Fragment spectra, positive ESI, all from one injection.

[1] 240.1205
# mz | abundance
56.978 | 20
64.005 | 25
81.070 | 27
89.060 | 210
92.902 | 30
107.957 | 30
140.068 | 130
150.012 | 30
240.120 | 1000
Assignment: Likely formula C10H19NO4 ([M+Na]+, ion C10H19NNaO4+). (p = 0.74). It comes off at 4.8 min.
Candidates for C10H19NO4 [M+Na]+, with the chance of each: Di-tert-butyl-iminodicarboxylate, CC(C)(C)OC(=O)NC(=O)OC(C)(C)C, p=0.12; none of these, p=0.88

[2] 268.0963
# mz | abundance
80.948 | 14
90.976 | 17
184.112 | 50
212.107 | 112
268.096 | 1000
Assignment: Composition C16H14NO3+; not identified further. (p = 0.92). It comes off at 4.8 min.
Candidates, with the chance of each: Coumarin 343, O=C(O)c1cc2cc3c4c(c2oc1=O)CCCN4CCC3 as [M+H-H2O]+, p=0.30; 1-(4-methoxyphenyl)-4-phenylazetidine-2,3-dione, COc1ccc(N2C(=O)C(=O)C2c2ccccc2)cc1 as [M+H]+, p=0.03; none of these, p=0.67

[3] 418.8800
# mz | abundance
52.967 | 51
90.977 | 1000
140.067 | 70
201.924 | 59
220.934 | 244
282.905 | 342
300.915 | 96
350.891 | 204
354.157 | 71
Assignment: Reads as inorganic or metal-containing ion. (p = 0.80). It comes off at 4.8 min.

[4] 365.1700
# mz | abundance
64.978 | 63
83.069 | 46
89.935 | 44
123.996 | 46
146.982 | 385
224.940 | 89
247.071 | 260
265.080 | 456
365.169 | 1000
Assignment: Likely formula C14H31O7P ([M+Na]+, ion C14H31NaO7P+). (p = 0.83). It comes off at 4.7 min.
Candidates for C14H31O7P [M+Na]+, with the chance of each: bis(2-butoxyethyl) 2-hydroxyethyl phosphate, CCCCOCCOP(=O)(OCCO)OCCOCCCC, p=0.45; none of these, p=0.55

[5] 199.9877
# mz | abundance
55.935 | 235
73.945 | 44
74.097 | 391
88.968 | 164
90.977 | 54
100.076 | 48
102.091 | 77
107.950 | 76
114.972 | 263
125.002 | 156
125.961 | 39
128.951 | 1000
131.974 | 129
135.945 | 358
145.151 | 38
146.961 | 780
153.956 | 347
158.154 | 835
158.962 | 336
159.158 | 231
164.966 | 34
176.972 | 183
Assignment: Reads as inorganic or metal-containing ion. (p = 0.80). It comes off at 4.7 min.

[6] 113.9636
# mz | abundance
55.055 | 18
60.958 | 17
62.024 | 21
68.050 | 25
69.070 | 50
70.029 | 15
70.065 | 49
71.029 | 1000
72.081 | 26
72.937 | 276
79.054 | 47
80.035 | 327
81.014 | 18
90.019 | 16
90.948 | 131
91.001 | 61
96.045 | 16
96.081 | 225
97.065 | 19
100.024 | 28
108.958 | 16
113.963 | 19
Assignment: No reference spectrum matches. No formula scored well. It comes off at 4.5 min.

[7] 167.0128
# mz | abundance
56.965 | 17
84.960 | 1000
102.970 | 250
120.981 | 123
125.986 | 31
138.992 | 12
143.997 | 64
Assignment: Reads as inorganic or metal-containing ion. (p = 0.80). It comes off at 4.6 min.

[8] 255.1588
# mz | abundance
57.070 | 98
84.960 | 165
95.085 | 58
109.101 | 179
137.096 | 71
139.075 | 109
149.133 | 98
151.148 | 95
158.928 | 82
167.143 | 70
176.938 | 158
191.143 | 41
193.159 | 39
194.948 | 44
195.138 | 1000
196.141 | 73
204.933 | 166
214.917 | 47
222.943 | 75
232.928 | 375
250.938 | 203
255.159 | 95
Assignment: Fragments: 195.138 C12H19O2+, 109.101 C8H13+. Likely formula C14H22O4 ([M+H]+, ion C14H23O4+). (p = 0.89). It comes off at 4.7 min.

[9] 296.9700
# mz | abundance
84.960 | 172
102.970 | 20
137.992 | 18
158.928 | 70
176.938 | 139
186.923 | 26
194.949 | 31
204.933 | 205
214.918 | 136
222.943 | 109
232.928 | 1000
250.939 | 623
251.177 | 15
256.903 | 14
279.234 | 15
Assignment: Reads as inorganic or metal-containing ion. (p = 0.80). It comes off at 4.7 min.

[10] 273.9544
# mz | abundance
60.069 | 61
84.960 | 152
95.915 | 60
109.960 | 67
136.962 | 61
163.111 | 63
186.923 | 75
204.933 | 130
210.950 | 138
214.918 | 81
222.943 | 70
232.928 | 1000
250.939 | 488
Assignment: Reads as inorganic or metal-containing ion. (p = 0.80). It comes off at 4.6 min.

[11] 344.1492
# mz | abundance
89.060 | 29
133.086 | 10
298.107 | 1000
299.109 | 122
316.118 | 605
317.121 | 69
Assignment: Likely formula C19H21NO5 ([M+H]+, ion C19H22NO5+). (p = 0.84). It comes off at 4.8 min.

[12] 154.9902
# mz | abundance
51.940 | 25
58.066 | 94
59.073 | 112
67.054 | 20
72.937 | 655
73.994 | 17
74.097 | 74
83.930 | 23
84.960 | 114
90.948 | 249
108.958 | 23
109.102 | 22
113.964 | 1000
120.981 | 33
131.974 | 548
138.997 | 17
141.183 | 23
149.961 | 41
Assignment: Reads as inorganic or metal-containing ion. (p = 0.80). It comes off at 4.8 min.

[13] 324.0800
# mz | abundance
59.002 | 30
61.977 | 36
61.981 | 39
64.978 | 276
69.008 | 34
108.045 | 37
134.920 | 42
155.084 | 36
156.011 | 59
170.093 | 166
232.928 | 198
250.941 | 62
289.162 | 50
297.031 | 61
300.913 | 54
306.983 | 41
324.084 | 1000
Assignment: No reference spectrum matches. No formula scored well. It comes off at 4.6 min.

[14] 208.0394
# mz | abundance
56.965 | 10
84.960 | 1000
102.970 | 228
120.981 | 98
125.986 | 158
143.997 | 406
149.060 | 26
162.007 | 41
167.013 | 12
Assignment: Reads as calcium adduct ion (CaC7H10N3O2+). (p = 0.80). It comes off at 4.7 min.

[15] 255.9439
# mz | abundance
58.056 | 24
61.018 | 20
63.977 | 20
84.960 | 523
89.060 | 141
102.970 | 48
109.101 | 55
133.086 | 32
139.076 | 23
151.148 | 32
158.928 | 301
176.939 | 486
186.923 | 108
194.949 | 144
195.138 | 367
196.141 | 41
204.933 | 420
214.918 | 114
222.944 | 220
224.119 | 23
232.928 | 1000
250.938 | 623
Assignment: Reads as inorganic or metal-containing ion. (p = 0.80). It comes off at 4.7 min.

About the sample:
MS platform: Q Exactive
Preparation in this study: Stool (about 30 mg) extracted; C18 reversed-phase LC-MS/MS, positive mode, Q Exactive; 5 µL injection.
Run details: method: C18 reversed-phase, positive mode, Q Exactive; material: standard mix; run type: standard
Study: SEED - Hyperbaric
Keywords: stool
MassIVE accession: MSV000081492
